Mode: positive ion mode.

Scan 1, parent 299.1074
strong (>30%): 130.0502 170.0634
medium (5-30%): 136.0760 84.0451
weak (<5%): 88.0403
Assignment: By mass alone: 84.0451 C4H6NO+. Formula: undetermined. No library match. It comes off at 35.1 min.

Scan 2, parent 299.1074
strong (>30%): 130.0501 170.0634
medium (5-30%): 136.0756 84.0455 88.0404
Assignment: By mass alone: 88.0404 C3H6NO2+, 84.0455 C4H6NO+. Formula: undetermined. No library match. It comes off at 35.2 min.

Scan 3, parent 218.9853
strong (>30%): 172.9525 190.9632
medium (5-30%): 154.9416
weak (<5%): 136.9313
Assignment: Reads as inorganic or metal-containing ion. It comes off at 35.2 min.

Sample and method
Species: Streptomyces coelicolor
Instrument: Diones UltiMate 3000
Preparation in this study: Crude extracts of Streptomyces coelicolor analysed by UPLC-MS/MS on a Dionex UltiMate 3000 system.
Data set: Streptomyces data August 2019
